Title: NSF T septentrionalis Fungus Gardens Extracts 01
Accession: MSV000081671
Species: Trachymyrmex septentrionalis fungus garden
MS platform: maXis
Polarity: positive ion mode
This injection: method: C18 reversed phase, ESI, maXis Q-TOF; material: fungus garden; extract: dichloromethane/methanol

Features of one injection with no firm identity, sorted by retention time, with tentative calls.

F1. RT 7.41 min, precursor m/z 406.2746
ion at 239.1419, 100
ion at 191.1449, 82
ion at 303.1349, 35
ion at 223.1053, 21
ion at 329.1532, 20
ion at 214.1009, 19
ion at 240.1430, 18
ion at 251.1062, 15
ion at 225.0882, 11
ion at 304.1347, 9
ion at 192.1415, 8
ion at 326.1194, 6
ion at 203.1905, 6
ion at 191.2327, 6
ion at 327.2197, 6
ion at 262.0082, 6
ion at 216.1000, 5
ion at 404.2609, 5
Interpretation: Tentative composition C27H36NO2+. This scan alone may not settle the call.

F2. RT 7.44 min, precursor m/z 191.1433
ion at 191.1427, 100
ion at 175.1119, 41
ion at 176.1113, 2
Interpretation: Tentative composition C13H19O+.
Annotated peaks: 175.1119 C12H15O+ (CH4 lost); 191.1427 precursor

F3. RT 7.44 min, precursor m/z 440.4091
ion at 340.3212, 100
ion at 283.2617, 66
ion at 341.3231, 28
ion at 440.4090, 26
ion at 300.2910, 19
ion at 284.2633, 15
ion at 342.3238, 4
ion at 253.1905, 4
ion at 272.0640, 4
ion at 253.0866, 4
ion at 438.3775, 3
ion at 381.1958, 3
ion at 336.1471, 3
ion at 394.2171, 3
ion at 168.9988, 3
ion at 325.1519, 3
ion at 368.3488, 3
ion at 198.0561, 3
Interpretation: Tentative composition C27H54NO3+. This scan alone may not settle the call.
Annotated peaks: 283.2617 C18H35O2+; 340.3212 C21H42NO2+; 440.4090 precursor
